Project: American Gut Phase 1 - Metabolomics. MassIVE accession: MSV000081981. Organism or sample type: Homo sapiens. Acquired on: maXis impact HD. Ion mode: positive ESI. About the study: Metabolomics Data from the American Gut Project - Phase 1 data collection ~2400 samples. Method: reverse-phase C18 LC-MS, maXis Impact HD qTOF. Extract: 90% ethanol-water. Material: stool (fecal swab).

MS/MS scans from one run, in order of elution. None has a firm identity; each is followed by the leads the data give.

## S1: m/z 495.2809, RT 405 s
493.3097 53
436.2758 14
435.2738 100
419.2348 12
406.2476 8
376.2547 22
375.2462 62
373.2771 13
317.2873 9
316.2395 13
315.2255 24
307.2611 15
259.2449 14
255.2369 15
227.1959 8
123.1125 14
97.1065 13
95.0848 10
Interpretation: By mass alone: 95.0848 C7H11+.

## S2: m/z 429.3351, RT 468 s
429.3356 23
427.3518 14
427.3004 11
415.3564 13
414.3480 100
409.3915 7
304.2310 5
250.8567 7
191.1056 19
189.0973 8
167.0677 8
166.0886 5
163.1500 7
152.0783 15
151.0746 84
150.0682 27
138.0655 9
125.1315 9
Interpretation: Best ion formula, uncertain: C28H45O3+.

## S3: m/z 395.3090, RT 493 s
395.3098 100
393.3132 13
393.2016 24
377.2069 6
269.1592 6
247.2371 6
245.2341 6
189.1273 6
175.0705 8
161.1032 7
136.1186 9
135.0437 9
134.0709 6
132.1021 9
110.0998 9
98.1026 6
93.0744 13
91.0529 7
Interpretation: By mass alone: 91.0529 C7H7+. Often a marker: 91.0529 (benzyl or tropylium); isomers are possible.

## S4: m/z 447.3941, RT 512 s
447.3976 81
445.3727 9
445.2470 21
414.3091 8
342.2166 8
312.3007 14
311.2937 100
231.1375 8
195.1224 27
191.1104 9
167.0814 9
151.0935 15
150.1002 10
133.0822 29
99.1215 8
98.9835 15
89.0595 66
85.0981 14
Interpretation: By mass alone: 89.0595 C4H9O2+. Often a marker: 89.0595 (polyethylene glycol unit); isomers are possible.

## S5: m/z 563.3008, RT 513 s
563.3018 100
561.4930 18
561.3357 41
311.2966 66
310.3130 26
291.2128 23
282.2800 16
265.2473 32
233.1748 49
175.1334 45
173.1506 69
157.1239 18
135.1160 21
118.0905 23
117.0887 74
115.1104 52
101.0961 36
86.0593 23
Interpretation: By mass alone: 135.1160 C10H15+, 101.0961 C6H13O+, 86.0593 C4H8NO+.

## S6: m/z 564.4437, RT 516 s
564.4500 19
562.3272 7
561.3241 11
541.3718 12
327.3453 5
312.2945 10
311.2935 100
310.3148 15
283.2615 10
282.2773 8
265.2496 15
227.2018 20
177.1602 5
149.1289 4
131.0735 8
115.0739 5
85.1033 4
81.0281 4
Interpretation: Likely formula C30H58O8 ([M+NH4]+, ion C30H62NO8+). A better scan would help confirm this. Estimated probability 0.77.
Peak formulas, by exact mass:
115.0739: C6H11O2+
265.2496: C18H33O+
282.2773: C18H36NO+
283.2615: C18H35O2+
311.2935: C20H39O2+
Structure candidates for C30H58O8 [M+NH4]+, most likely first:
0.10 CCCCCCCCCCCCCCCCCC(=O)OCCOCCOCCOCCOCC(=O)OCC (in silico)
0.05 CCCCCCCCCCCCCCCCCC(=O)OCCOCCOCCOCCOCCC(=O)OC
0.85 something else

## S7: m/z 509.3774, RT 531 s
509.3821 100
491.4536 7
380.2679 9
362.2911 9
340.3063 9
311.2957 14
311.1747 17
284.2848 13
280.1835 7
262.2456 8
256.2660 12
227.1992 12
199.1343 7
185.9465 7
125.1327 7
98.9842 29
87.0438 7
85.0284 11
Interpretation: By mass alone: 87.0438 C4H7O2+, 85.0284 C4H5O2+.

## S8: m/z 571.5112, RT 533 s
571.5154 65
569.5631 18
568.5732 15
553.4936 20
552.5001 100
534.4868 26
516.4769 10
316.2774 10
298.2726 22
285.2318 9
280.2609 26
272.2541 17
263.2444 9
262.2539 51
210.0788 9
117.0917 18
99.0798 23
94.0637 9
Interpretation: Best ion formula, uncertain: C34H68NO5+. What was isolated is the M+1 isotope of that ion.

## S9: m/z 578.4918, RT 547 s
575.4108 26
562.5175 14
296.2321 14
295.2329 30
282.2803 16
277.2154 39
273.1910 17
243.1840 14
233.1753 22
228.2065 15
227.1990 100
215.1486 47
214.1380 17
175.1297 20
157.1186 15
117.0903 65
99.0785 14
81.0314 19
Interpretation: Unassigned.

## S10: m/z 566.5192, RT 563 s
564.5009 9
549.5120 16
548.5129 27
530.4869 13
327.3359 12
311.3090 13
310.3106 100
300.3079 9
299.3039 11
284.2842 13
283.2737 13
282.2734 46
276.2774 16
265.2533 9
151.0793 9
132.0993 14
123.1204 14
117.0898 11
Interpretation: Not annotated.

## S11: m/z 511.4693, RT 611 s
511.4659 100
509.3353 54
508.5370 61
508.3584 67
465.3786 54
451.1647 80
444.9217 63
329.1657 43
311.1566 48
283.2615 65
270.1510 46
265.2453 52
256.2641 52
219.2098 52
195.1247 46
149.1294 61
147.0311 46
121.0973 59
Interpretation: Best ion formula, uncertain: C32H63O4+. A better scan would help confirm this. Much of the strong signal is not assigned to this ion.
